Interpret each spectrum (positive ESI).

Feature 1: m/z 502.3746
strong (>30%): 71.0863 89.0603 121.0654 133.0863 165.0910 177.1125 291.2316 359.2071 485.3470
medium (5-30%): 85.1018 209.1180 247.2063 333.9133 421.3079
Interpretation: [M+NH4]+ of C27H48O7; a weak lead is CCCCCCCCCc1ccc(OCCOCCOCCOCCOCCOCCO)cc1 or something close to it. (p = 0.51). It comes off at 7.3 min.
Chance of each structure for C27H48O7 [M+NH4]+: CCCCCCC(C)(C)c1ccc(OCCOCCOCCOCCOCCOCCO)cc1 (0.21) | CCCCCCCCCc1ccc(OCCOCCOCCOCCOCCOCCO)cc1 (0.14) | none of these (0.65)
Peaks: 485.3470 C27H49O7+ (loss of NH3) | 359.2071 C18H31O7+ | 247.2063 C17H27O+ | 209.1180 C12H17O3+ | 165.0910 C10H13O2+ | 121.0654 C8H9O+ | 85.1018 C6H13+ | 71.0863 C5H11+

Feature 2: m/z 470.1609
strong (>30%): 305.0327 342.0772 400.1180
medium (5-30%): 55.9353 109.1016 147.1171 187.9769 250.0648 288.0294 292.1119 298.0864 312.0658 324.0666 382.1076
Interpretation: Fragments with one fitting formula: 147.1171 C11H15+, 109.1016 C8H13+. It comes off at 5.0 min.

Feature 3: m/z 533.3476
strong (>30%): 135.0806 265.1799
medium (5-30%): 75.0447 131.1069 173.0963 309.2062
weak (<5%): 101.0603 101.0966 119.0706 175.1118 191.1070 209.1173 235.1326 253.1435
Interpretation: Likely CCCCOCCOCC(O)COc1ccc(C(C)(C)c2ccc(OCC(O)COCCCC)cc2)cc1 (C31H48O7, [M+H]+). (p = 0.74). It comes off at 8.4 min.
Chance of each structure for C31H48O7 [M+H]+: CCCCOCCOCC(O)COc1ccc(C(C)(C)c2ccc(OCC(O)COCCCC)cc2)cc1 (0.74) | none of these (0.26)
Peaks: 309.2062 C18H29O4+ | 265.1799 C16H25O3+ | 253.1435 C14H21O4+ | 175.1118 C12H15O+ | 173.0963 C12H13O+ | 135.0806 C9H11O+ | 131.1069 C7H15O2+ | 75.0447 C3H7O2+

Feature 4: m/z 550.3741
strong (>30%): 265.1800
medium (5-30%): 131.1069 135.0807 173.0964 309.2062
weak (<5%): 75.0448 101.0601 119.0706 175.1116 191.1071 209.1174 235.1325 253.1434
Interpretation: [M+NH4]+ of C31H48O7; best candidate, uncertain: CCCCOCCOCC(O)COc1ccc(C(C)(C)c2ccc(OCC(O)COCCCC)cc2)cc1. Likely class: Benzene and substituted derivatives. (p = 0.65). It comes off at 8.4 min.
Chance of each structure for C31H48O7 [M+NH4]+: CCCCOCCOCC(O)COc1ccc(C(C)(C)c2ccc(OCC(O)COCCCC)cc2)cc1 (0.65) | CC(C)COCCOCC(O)COc1ccc(C(C)(C)c2ccc(OCC(O)COCC(C)C)cc2)cc1 (in silico) (0.03) | none of these (0.32)
Peaks: 309.2062 C18H29O4+ | 265.1800 C16H25O3+ | 253.1434 C14H21O4+ | 173.0964 C12H13O+ | 135.0807 C9H11O+ | 131.1069 C7H15O2+

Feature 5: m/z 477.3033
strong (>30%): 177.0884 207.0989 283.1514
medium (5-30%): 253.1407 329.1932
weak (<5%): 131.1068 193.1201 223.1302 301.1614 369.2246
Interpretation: Not annotated. It comes off at 7.8 min.

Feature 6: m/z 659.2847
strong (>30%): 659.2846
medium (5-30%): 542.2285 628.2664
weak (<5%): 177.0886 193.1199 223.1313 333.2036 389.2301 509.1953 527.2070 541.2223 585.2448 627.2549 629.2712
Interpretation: Ion C37H40N4NaO6+, likely [M+Na]+ of C37H40N4O6; structure open. Another ion of the same compound would help confirm this. (p = 0.77). It comes off at 8.2 min.
Peaks: 659.2846 precursor | 628.2664 C36H37N4NaO5+• | 585.2448 C34H34N4NaO4+ (loss of C3H6O2) | 527.2070 C31H28N4NaO3+ | 223.1313 C11H20NaO3+ | 193.1199 C10H18NaO2+ | 177.0886 C9H14NaO2+

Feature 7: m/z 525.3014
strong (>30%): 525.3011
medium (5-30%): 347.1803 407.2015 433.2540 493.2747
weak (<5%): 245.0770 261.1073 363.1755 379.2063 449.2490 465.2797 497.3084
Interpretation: Mass differences fit CH4O to 493.2747, C2H4O2 to 465.2797. Ranked ion formulas (unconfirmed): C23H45N2O11+ (score 0.32, explains 100%). It comes off at 7.9 min.

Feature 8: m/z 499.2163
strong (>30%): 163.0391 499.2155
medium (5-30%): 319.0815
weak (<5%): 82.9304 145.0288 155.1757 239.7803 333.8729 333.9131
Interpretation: Ion C24H35O11+, likely [M+H]+ of C24H34O11; structure open. This scan alone may not settle the call. (p = 0.75). It comes off at 4.9 min.
Peaks: 499.2155 precursor | 163.0391 C9H7O3+

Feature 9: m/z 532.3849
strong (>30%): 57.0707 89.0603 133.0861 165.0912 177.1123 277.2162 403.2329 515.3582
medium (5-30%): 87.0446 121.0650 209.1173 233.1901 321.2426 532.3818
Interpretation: Likely CC(C)(C)CC(C)(C)c1ccc(OCCOCCOCCOCCOCCOCCOCCO)cc1 (C28H50O8, [M+NH4]+). Likely class: Benzene and substituted derivatives. (p = 0.79). It comes off at 8.2 min.
Chance of each structure for C28H50O8 [M+NH4]+: CC(C)(C)CC(C)(C)c1ccc(OCCOCCOCCOCCOCCOCCOCCO)cc1 (0.79) | none of these (0.21)
Peaks: 532.3818 precursor | 515.3582 C28H51O8+ (loss of NH3) | 403.2329 C20H35O8+ | 277.2162 C18H29O2+ | 233.1901 C16H25O+ | 209.1173 C12H17O3+ | 165.0912 C10H13O2+ | 121.0650 C8H9O+ | 87.0446 C4H7O2+ | 57.0707 C4H9+

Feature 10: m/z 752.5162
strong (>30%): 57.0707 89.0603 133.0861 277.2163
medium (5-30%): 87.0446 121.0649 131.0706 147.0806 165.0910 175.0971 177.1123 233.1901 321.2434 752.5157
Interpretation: Likely CC(C)(C)CC(C)(C)c1ccc(OCCOCCOCCOCCOCCOCCOCCOCCOCCOCCOCCOCCO)cc1 (C38H70O13, [M+NH4]+). Likely class: Benzene and substituted derivatives. (p = 0.73). It comes off at 8.1 min.
Chance of each structure for C38H70O13 [M+NH4]+: CC(C)(C)CC(C)(C)c1ccc(OCCOCCOCCOCCOCCOCCOCCOCCOCCOCCOCCOCCO)cc1 (0.73) | CCCCCCCCc1ccc(OCCOCCOCCOCCOCCOCCOCCOCCOCCOCCOCCOCCO)cc1 (0.04) | none of these (0.23)
Peaks: 752.5157 precursor | 321.2434 C20H33O3+ | 277.2163 C18H29O2+ | 233.1901 C16H25O+ | 177.1123 C8H17O4+ | 175.0971 C8H15O4+ | 165.0910 C10H13O2+ | 147.0806 C10H11O+ | 133.0861 C6H13O3+ | 131.0706 C6H11O3+ | 121.0649 C8H9O+ | 89.0603 C4H9O2+ | 87.0446 C4H7O2+ | 57.0707 C4H9+

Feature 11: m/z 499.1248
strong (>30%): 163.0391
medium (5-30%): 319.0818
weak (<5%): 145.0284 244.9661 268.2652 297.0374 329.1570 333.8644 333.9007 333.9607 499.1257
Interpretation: [M+H-H2O]+ of C25H24O12; best candidate, uncertain: Isochlorogenic acid A, O=C(C=Cc1ccc(O)c(O)c1)OC1CC(O)(C(=O)O)CC(OC(=O)C=Cc2ccc(O)c(O)c2)C1O. (p = 0.51). It comes off at 4.9 min.
Chance of each structure: Isochlorogenic acid A, O=C(C=Cc1ccc(O)c(O)c1)OC1CC(O)(C(=O)O)CC(OC(=O)C=Cc2ccc(O)c(O)c2)C1O as [M+H-H2O]+ (0.51) | 3,4-di-O-caffeoylquinic acid, O=C(C=Cc1ccc(O)c(O)c1)OC1CC(O)(C(=O)O)CC(O)C1OC(=O)C=Cc1ccc(O)c(O)c1 as [M+H-H2O]+ (0.06) | Cynarin, O=C(C=Cc1ccc(O)c(O)c1)OC1CC(OC(=O)C=Cc2ccc(O)c(O)c2)(C(=O)O)CC(O)C1O as [M+H-H2O]+ (0.06) | 3,4-Dicaffeoyl-1,5-quinolactone, O=C(C=Cc1ccc(O)c(O)c1)OC1CC2(O)CC(OC2=O)C1OC(=O)C=Cc1ccc(O)c(O)c1 as [M+H]+ (0.05) | none of these (0.32)
Peaks: 499.1257 precursor | 319.0818 C16H15O7+ | 163.0391 C9H7O3+

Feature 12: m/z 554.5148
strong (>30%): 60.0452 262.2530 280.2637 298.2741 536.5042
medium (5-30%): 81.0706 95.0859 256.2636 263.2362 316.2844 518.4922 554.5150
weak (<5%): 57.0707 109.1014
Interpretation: Tentatively the lipid Cer 34:1;O3 (C34H67NO4, [M+H]+). (p = 0.65). It comes off at 8.0 min.
Peaks: 554.5150 precursor | 536.5042 C34H66NO3+ (loss of H2O) | 518.4922 C34H64NO2+ (loss of 2 H2O) | 316.2844 C18H38NO3+ | 298.2741 C18H36NO2+ | 280.2637 C18H34NO+ | 263.2362 C18H31O+ | 262.2530 C18H32N+ | 256.2636 C16H34NO+ | 109.1014 C8H13+ | 95.0859 C7H11+ | 81.0706 C6H9+ | 60.0452 C2H6NO+

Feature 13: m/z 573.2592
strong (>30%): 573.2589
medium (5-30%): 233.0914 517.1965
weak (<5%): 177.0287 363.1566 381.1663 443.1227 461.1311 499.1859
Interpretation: Ion C29H43NaO8P+, likely [M+Na]+ of C29H43O8P; structure open. Another ion of the same compound would help confirm this. (p = 0.85). It comes off at 8.1 min.
Peaks: 573.2589 precursor | 517.1965 C25H35NaO8P+ (loss of C4H8) | 499.1859 C25H33NaO7P+ (loss of C4H10O) | 443.1227 C21H25NaO7P+ | 233.0914 C8H19NaO4P+ | 177.0287 C4H11NaO4P+

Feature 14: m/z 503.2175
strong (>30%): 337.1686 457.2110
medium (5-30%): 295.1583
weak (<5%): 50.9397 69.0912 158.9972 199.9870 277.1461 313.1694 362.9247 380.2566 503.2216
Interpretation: Mass differences fit CH2O2 to 457.2110. Ranked ion formulas (unconfirmed): C21H35N4O8S+ (score 0.20, explains 89%). It comes off at 5.1 min.

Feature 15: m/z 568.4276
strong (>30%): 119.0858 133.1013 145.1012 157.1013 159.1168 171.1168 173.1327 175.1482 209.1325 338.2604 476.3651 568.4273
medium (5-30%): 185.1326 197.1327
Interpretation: Fragments with one fitting formula: 173.1327 C13H17+, 171.1168 C13H15+, 159.1168 C12H15+, 157.1013 C12H13+, 145.1012 C11H13+, 133.1013 C10H13+, 119.0858 C9H11+. Ranked ion formulas (unconfirmed): C36H59NO2P+ (score 0.14, explains 100%). It comes off at 7.8 min.

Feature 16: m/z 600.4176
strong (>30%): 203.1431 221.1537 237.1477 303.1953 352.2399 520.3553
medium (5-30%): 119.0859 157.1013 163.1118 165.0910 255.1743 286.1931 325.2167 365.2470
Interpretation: Fragments with one fitting formula: 157.1013 C12H13+, 119.0859 C9H11+. Ranked ion formulas (unconfirmed): C36H59NO4P+ (score 0.23, explains 100%). It comes off at 8.0 min.

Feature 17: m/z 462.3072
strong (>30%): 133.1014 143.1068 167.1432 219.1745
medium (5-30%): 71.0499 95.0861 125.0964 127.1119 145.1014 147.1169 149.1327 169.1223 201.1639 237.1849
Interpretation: Ion C23H44NO8+, likely [M+NH4]+ of C23H40O8; structure open. (p = 0.81). It comes off at 5.1 min.
Peaks: 237.1849 C15H25O2+ | 219.1745 C15H23O+ | 201.1639 C15H21+ | 169.1223 C10H17O2+ | 167.1432 C11H19O+ | 149.1327 C11H17+ | 147.1169 C11H15+ | 145.1014 C11H13+ | 143.1068 C8H15O2+ | 133.1014 C10H13+ | 127.1119 C8H15O+ | 125.0964 C8H13O+ | 95.0861 C7H11+ | 71.0499 C4H7O+

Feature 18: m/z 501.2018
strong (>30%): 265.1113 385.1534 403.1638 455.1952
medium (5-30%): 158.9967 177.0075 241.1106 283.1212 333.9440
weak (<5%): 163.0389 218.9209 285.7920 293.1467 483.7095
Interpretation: Mass differences fit CH2O2 to 455.1952. Ranked ion formulas (unconfirmed): C21H33N4O8S+ (score 0.14, explains 79%). It comes off at 5.1 min.

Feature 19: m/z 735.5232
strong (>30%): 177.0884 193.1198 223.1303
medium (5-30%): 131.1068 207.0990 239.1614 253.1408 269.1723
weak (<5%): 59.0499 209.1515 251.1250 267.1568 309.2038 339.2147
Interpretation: Ion formula probably C37H76NaO12+. Another ion of the same compound would help confirm this. (p = 0.62). It comes off at 8.0 min.
Peaks: 269.1723 C13H26NaO4+ | 239.1614 C12H24NaO3+ | 131.1068 C7H15O2+

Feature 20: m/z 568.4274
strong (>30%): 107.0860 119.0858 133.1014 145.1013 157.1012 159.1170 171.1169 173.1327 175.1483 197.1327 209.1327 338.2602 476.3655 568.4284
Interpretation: Fragments with one fitting formula: 173.1327 C13H17+, 171.1169 C13H15+, 159.1170 C12H15+, 157.1012 C12H13+, 145.1013 C11H13+, 133.1014 C10H13+, 119.0858 C9H11+, 107.0860 C8H11+. Ranked ion formulas (unconfirmed): C36H59NO2P+ (score 0.14, explains 100%). It comes off at 8.3 min.

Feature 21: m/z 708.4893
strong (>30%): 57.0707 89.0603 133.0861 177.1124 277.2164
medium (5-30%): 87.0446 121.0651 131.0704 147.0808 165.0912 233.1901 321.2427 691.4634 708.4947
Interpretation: [M+NH4]+ of C36H66O12; best candidate, uncertain: Octoxynol-11, CC(C)(C)CC(C)(C)c1ccc(OCCOCCOCCOCCOCCOCCOCCOCCOCCOCCOCCO)cc1. (p = 0.65). It comes off at 8.1 min.
Chance of each structure for C36H66O12 [M+NH4]+: Octoxynol-11, CC(C)(C)CC(C)(C)c1ccc(OCCOCCOCCOCCOCCOCCOCCOCCOCCOCCOCCO)cc1 (0.65) | CCCCCCCCc1ccc(OCCOCCOCCOCCOCCOCCOCCOCCOCCOCCOCCO)cc1 (0.03) | none of these (0.32)
Peaks: 708.4947 precursor | 691.4634 C36H67O12+ (loss of NH3) | 321.2427 C20H33O3+ | 277.2164 C18H29O2+ | 233.1901 C16H25O+ | 177.1124 C8H17O4+ | 165.0912 C10H13O2+ | 147.0808 C10H11O+ | 133.0861 C6H13O3+ | 131.0704 C6H11O3+ | 121.0651 C8H9O+ | 89.0603 C4H9O2+ | 87.0446 C4H7O2+ | 57.0707 C4H9+

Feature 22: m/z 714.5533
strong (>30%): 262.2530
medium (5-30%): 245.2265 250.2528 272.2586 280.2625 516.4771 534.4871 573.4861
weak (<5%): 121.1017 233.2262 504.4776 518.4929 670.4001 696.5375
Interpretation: Tentatively the lipid HexCer 34:2;O3 (C40H75NO9, [M+H]+). (p = 0.62). It comes off at 7.5 min.
Peaks: 573.4861 C37H65O4+ | 534.4871 C34H64NO3+ | 516.4771 C34H62NO2+ | 280.2625 C18H34NO+ | 272.2586 C16H34NO2+ | 262.2530 C18H32N+ | 250.2528 C17H32N+ | 245.2265 C18H29+ | 233.2262 C17H29+

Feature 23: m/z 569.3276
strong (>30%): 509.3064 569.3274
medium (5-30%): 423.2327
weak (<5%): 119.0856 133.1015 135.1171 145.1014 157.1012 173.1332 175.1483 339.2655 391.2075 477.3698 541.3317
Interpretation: Mass differences fit C2H4O2 to 509.3064. Ranked ion formulas (unconfirmed): C37H45O5+ (score 0.24, explains 93%). It comes off at 8.3 min.

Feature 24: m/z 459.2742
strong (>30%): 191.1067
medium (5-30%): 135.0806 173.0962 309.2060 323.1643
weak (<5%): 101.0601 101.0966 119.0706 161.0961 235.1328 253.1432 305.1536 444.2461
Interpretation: Likely CCCCOCCOCC(O)COc1ccc(C(C)(C)c2ccc(OCC3CO3)cc2)cc1 (C27H38O6, [M+H]+). Likely class: Benzene and substituted derivatives. (p = 0.70). It comes off at 8.0 min.
Chance of each structure for C27H38O6 [M+H]+: CCCCOCCOCC(O)COc1ccc(C(C)(C)c2ccc(OCC3CO3)cc2)cc1 (0.70) | none of these (0.30)
Peaks: 309.2060 C18H29O4+ | 191.1067 C12H15O2+ | 173.0962 C12H13O+ | 135.0806 C9H11O+

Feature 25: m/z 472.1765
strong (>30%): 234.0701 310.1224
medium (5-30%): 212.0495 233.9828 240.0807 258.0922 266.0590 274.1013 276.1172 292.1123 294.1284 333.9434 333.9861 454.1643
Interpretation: Probably not a sample metabolite as such: iron adduct ion, FeC18H39NO7Cl+. (p = 0.58). It comes off at 5.1 min.

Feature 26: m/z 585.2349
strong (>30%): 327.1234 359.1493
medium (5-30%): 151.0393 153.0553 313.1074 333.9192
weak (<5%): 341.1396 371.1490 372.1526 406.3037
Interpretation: Ion C31H37O11+, likely [M+H]+ of C31H36O11; structure open. (p = 0.78). It comes off at 4.9 min.
Peaks: 371.1490 C21H23O6+ | 359.1493 C20H23O6+ | 341.1396 C20H21O5+ | 327.1234 C19H19O5+ | 313.1074 C18H17O5+ | 153.0553 C8H9O3+ | 151.0393 C8H7O3+

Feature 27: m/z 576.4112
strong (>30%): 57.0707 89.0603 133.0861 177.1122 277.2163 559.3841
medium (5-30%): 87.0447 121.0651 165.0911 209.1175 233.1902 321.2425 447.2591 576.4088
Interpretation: [M+NH4]+ of C30H54O9; best candidate, uncertain: Anapoe-X-114, CC(C)(C)CC(C)(C)c1ccc(OCCOCCOCCOCCOCCOCCOCCOCCO)cc1. (p = 0.54). It comes off at 8.2 min.
Chance of each structure for C30H54O9 [M+NH4]+: Anapoe-X-114, CC(C)(C)CC(C)(C)c1ccc(OCCOCCOCCOCCOCCOCCOCCOCCO)cc1 (0.54) | CCCCCCCCc1ccc(OCCOCCOCCOCCOCCOCCOCCOCCO)cc1 (0.11) | none of these (0.35)
Peaks: 576.4088 precursor | 559.3841 C30H55O9+ (loss of NH3) | 447.2591 C22H39O9+ | 277.2163 C18H29O2+ | 233.1902 C16H25O+ | 209.1175 C12H17O3+ | 177.1122 C8H17O4+ | 165.0911 C10H13O2+ | 133.0861 C6H13O3+ | 121.0651 C8H9O+ | 89.0603 C4H9O2+ | 87.0447 C4H7O2+ | 57.0707 C4H9+

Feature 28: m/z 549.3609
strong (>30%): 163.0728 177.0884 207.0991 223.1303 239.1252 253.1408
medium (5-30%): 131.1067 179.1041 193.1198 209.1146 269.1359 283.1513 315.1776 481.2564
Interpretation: Fragments with one fitting formula: 131.1067 C7H15O2+. Ranked ion formulas (unconfirmed): C26H54NaO10+ (score 0.10, explains 92%). It comes off at 8.0 min.

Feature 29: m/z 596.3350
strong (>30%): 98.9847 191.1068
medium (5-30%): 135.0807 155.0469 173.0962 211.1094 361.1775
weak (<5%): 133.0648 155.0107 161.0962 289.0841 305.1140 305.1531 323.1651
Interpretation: Ion C31H51NO8P+, likely [M+NH4]+ of C31H47O8P; structure open. (p = 0.75). It comes off at 8.1 min.
Peaks: 361.1775 C17H30O6P+ | 211.1094 C8H20O4P+ | 191.1068 C12H15O2+ | 173.0962 C12H13O+ | 155.0469 C4H12O4P+ | 135.0807 C9H11O+ | 98.9847 H4O4P+

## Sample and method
Species: Geranium maculatum
Mass spectrometer: Orbitrap Fusion
Study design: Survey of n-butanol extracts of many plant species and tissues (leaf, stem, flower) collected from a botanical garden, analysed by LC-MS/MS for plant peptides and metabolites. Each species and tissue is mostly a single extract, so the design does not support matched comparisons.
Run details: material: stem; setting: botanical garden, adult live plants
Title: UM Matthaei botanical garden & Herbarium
